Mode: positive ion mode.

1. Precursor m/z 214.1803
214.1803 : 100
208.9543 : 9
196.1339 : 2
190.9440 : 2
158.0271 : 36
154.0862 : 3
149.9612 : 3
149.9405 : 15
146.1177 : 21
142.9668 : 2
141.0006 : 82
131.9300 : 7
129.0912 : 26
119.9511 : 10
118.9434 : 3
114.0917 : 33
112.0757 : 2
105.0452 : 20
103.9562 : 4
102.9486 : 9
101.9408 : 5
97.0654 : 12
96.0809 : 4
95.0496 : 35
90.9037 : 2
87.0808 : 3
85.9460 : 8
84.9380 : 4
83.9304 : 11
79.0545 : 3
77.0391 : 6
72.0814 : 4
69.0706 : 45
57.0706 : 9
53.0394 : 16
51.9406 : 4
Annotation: Best ion formula, uncertain: C12H24NO2+. This spectrum alone may not be enough to confirm it. Estimated probability 0.67. RT 153 s.
Assigned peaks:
214.1803 precursor
146.1177 C7H16NO2+ (C5H8 lost)
129.0912 C7H13O2+ (C5H11N lost)
114.0917 C6H12NO+
97.0654 C6H9O+
96.0809 C6H10N+
95.0496 C6H7O+
77.0391 C6H5+
72.0814 C4H10N+
69.0706 C5H9+
57.0706 C4H9+
53.0394 C4H5+

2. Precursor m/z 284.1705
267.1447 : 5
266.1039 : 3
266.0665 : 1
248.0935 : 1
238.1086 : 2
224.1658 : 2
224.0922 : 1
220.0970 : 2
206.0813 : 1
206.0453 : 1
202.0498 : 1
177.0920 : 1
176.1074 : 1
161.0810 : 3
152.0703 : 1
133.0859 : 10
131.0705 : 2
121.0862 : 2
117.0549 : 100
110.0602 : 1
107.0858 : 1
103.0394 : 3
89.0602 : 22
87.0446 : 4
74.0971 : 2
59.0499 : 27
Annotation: [M+NH4]+ of C11H22O7; best candidate, uncertain: COC(=O)COCCOCCOCCOCCO. Estimated probability 0.66. RT 155 s.
Assigned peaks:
267.1447 C11H23O7+ (NH3 lost)
133.0859 C6H13O3+
117.0549 C5H9O3+
89.0602 C4H9O2+
59.0499 C3H7O+
Structure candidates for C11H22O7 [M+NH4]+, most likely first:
COC(=O)COCCOCCOCCOCCO: 0.66
something else: 0.34

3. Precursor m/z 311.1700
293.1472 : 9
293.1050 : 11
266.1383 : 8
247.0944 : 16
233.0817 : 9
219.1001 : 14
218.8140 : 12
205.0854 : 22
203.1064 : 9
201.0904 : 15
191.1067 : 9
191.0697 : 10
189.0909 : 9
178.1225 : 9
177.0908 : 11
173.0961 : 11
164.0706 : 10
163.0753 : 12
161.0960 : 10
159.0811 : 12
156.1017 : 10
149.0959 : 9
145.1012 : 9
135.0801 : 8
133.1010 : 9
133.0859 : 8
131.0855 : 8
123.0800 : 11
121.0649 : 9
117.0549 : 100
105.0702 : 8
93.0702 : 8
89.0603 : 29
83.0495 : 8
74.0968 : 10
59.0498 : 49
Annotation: [M+H]+ of C13H26O8; best candidate, uncertain: COC(=O)COCCOCCOCCOCCOCCO. This scan alone may not settle the call. Estimated probability 0.58. RT 179 s.
Assigned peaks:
191.1067 C12H15O2+
177.0908 C11H13O2+
163.0753 C10H11O2+
161.0960 C11H13O+
159.0811 C11H11O+
149.0959 C10H13O+
145.1012 C11H13+
135.0801 C9H11O+
133.1010 C10H13+
133.0859 C6H13O3+
131.0855 C10H11+
123.0800 C8H11O+
121.0649 C8H9O+
117.0549 C5H9O3+
105.0702 C8H9+
93.0702 C7H9+
89.0603 C4H9O2+
83.0495 C5H7O+
59.0498 C3H7O+
Structure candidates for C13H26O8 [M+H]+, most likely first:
COC(=O)COCCOCCOCCOCCOCCO: 0.58
something else: 0.42

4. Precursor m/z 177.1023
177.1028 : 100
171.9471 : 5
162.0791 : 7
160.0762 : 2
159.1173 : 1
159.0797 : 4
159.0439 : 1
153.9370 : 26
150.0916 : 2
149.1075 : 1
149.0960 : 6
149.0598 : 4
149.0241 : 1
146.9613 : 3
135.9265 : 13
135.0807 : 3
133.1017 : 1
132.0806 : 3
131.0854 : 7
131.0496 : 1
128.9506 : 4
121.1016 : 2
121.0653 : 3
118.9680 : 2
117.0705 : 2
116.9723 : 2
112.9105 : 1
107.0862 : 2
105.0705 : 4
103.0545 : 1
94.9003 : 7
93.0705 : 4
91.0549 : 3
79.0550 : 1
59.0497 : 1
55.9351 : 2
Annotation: Best ion formula, uncertain: C10H13N2O+. RT 183 s.

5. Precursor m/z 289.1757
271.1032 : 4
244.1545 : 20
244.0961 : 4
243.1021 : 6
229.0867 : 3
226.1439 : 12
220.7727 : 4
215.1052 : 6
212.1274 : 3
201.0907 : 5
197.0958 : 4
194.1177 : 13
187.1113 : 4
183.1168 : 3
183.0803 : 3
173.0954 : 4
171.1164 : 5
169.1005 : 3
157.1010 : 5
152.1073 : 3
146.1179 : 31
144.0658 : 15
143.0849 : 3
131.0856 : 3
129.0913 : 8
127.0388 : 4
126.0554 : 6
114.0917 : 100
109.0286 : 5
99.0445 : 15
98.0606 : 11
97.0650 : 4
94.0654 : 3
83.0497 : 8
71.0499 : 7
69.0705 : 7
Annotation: Ion C13H25N2O5+, likely [M+H]+ of C13H24N2O5; structure open. Estimated probability 0.86. RT 185 s.
Assigned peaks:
244.1545 C12H22NO4+ (CH3NO lost)
226.1439 C12H20NO3+ (CH5NO2 lost)
194.1177 C11H16NO2+ (C2H9NO3 lost)
157.1010 C12H13+
146.1179 C7H16NO2+
144.0658 C6H10NO3+
129.0913 C7H13O2+
126.0554 C6H8NO2+
114.0917 C6H12NO+
109.0286 C6H5O2+
99.0445 C5H7O2+
98.0606 C5H8NO+
83.0497 C5H7O+
71.0499 C4H7O+
69.0705 C5H9+

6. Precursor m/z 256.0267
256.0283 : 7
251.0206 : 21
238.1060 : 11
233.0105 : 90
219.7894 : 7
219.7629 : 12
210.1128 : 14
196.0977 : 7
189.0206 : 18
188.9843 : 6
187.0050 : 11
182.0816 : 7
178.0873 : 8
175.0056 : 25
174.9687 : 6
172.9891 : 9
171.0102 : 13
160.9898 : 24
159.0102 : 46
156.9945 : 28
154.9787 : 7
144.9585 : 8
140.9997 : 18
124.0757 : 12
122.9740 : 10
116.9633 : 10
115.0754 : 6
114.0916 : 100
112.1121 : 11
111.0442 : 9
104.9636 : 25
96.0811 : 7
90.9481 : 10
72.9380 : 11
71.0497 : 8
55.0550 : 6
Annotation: Reads as iron adduct ion (FeC9H14NO4+). Estimated probability 0.87. RT 190 s.

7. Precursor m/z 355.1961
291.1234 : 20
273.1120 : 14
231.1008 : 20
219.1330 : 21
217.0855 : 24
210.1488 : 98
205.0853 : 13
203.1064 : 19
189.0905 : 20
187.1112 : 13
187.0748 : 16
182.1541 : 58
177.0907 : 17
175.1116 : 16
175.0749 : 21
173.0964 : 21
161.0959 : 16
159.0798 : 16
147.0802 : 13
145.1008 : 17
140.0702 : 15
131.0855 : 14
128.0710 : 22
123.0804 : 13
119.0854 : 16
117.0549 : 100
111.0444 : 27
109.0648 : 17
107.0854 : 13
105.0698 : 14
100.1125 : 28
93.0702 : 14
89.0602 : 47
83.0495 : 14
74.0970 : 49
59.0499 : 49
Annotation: Composition C15H31O9+; not identified further. This scan alone may not settle the call. RT 199 s.

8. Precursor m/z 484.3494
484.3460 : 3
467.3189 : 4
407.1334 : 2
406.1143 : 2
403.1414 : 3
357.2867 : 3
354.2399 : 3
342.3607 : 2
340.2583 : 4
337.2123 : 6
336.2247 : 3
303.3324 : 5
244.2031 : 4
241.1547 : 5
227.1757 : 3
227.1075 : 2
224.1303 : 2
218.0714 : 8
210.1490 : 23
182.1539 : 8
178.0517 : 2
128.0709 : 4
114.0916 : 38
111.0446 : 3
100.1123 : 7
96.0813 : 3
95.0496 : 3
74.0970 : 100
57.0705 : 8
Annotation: Ion C24H46N5O5+, likely [M+H]+ of C24H45N5O5; structure open. This scan alone may not settle the call. Estimated probability 0.91. RT 202 s.
Assigned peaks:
484.3460 precursor
337.2123 C18H29N2O4+
241.1547 C12H21N2O3+
218.0714 C14H8N3+
210.1490 C12H20NO2+
182.1539 C11H20NO+
128.0709 C6H10NO2+
114.0916 C6H12NO+
100.1123 C6H14N+
74.0970 C4H12N+
57.0705 C4H9+

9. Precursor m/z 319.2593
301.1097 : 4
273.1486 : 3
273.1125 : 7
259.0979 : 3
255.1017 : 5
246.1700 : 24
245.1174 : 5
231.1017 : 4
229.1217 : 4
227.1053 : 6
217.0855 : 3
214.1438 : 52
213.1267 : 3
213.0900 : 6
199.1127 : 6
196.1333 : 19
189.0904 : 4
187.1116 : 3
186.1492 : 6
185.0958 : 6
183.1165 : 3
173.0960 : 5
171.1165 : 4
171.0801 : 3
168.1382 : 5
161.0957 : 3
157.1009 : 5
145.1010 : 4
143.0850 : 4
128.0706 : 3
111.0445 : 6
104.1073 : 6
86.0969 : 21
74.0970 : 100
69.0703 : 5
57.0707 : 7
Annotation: Best ion formula, uncertain: C16H35N2O4+. Estimated probability 0.67. RT 204 s.
Assigned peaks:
246.1700 C12H24NO4+ (C4H11N lost)
186.1492 C10H20NO2+
173.0960 C12H13O+
171.1165 C13H15+
168.1382 C10H18NO+
157.1009 C12H13+
145.1010 C11H13+
111.0445 C6H7O2+
104.1073 C5H14NO+
86.0969 C5H12N+
74.0970 C4H12N+
69.0703 C5H9+
57.0707 C4H9+

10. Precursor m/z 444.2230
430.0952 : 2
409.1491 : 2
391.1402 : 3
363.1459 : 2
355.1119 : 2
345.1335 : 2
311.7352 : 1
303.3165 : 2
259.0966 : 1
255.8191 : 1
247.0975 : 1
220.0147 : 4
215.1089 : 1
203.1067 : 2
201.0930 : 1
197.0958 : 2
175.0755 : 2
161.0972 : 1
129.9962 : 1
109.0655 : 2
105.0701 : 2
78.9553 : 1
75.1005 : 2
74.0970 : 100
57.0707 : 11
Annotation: Candidate ion formulas, none certain: C21H34NO9+ 0.56. Low-mass fragments fit 74.0970 C4H12N+. RT 216 s.

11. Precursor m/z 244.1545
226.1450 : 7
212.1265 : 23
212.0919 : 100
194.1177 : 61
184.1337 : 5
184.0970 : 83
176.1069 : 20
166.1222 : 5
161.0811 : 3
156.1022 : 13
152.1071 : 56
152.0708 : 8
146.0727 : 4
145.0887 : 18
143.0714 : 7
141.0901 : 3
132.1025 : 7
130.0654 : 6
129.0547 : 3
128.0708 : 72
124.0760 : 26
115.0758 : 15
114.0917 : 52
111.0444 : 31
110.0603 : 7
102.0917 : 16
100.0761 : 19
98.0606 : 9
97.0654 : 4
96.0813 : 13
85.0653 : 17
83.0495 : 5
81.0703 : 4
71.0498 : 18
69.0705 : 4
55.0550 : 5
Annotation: Composition C12H22NO4+; not identified further. Estimated probability 1.00. RT 237 s.
Assigned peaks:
226.1450 C12H20NO3+ (H2O lost)
194.1177 C11H16NO2+ (CH6O2 lost)
184.1337 C10H18NO2+ (C2H4O2 lost)
184.0970 C9H14NO3+ (C3H8O lost)
176.1069 C11H14NO+ (CH8O3 lost)
166.1222 C10H16NO+ (C2H6O3 lost)
156.1022 C8H14NO2+ (C4H8O2 lost)
152.1071 C9H14NO+ (C3H8O3 lost)
145.0887 C10H11N+•
143.0714 C7H11O3+
132.1025 C6H14NO2+
130.0654 C9H8N+
128.0708 C6H10NO2+
124.0760 C7H10NO+
115.0758 C6H11O2+
114.0917 C6H12NO+
111.0444 C6H7O2+
110.0603 C6H8NO+
102.0917 C5H12NO+
100.0761 C5H10NO+
98.0606 C5H8NO+
96.0813 C6H10N+
85.0653 C5H9O+
83.0495 C5H7O+
81.0703 C6H9+
71.0498 C4H7O+
55.0550 C4H7+

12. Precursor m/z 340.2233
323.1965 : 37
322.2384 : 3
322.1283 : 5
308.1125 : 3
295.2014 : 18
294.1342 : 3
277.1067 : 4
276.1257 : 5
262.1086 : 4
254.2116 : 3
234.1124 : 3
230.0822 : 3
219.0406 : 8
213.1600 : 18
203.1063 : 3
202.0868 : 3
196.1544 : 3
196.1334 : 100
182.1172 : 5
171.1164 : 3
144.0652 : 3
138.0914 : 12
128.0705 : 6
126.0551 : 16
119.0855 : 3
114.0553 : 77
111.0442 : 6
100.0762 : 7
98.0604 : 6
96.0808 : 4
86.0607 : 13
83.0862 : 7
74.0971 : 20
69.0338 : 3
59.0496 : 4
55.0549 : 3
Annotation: Best ion formula, uncertain: C17H30N3O4+. Estimated probability 0.85. RT 241 s.
Assigned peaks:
213.1600 C11H21N2O2+
196.1334 C11H18NO2+
182.1172 C10H16NO2+
138.0914 C8H12NO+
128.0705 C6H10NO2+
126.0551 C6H8NO2+
114.0553 C5H8NO2+
111.0442 C6H7O2+
100.0762 C5H10NO+
98.0604 C5H8NO+
96.0808 C6H10N+
86.0607 C4H8NO+
83.0862 C6H11+
74.0971 C4H12N+

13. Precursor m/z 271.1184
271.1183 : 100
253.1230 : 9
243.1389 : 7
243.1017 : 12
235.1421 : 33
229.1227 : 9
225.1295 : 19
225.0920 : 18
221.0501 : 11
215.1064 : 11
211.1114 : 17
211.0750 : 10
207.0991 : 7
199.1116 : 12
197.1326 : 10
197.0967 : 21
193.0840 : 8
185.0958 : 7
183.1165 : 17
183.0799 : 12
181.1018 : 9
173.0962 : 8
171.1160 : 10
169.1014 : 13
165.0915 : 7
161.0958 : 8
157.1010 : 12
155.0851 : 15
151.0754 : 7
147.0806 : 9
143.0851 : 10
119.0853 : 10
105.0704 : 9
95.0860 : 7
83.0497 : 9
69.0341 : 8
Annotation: Composition C11H21ClN2NaO2+; not identified further. Another ion of the same compound would help confirm this. RT 242 s.

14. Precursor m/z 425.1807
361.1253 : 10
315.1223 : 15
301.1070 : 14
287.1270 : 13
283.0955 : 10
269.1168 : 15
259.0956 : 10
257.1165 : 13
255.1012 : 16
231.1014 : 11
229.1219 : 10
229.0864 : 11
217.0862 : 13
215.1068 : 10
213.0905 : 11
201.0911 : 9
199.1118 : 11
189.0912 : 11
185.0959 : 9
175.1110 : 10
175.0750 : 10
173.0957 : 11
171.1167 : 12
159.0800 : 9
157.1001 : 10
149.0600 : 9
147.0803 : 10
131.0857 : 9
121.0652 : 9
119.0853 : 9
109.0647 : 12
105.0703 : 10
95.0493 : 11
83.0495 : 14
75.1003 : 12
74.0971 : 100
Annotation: Ion C21H29O9+, likely [M+H]+ of C21H28O9; structure open. RT 248 s.

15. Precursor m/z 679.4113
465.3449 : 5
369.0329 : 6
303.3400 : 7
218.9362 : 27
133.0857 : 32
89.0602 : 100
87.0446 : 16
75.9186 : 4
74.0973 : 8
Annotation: [M+H]+ of C30H62O16; best candidate, uncertain: HO-PEG15-OH, OCCOCCOCCOCCOCCOCCOCCOCCOCCOCCOCCOCCOCCOCCOCCO. Class: Organooxygen compounds. Estimated probability 0.59. RT 252 s.
Assigned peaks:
465.3449 C24H49O8+
133.0857 C6H13O3+
89.0602 C4H9O2+
87.0446 C4H7O2+
Structure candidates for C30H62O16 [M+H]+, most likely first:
HO-PEG15-OH, OCCOCCOCCOCCOCCOCCOCCOCCOCCOCCOCCOCCOCCOCCOCCO: 0.59
something else: 0.41

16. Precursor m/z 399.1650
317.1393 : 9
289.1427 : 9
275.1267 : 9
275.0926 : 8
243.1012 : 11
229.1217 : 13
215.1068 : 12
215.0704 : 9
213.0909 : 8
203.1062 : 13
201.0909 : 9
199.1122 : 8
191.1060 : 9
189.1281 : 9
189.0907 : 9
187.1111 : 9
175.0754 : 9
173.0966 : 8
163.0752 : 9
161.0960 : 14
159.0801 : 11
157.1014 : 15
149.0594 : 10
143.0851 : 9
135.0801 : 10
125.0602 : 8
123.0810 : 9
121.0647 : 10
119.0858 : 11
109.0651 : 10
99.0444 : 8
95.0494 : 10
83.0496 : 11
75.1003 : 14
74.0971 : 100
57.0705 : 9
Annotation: Best ion formula, uncertain: C19H27O9+. RT 264 s.

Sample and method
Source given for the study: environmental samples
Mass spectrometer: Q Exactive
Method: LC-MS/MS positive mode, Q Exactive
Setting: shipboard incubation experiment
Material: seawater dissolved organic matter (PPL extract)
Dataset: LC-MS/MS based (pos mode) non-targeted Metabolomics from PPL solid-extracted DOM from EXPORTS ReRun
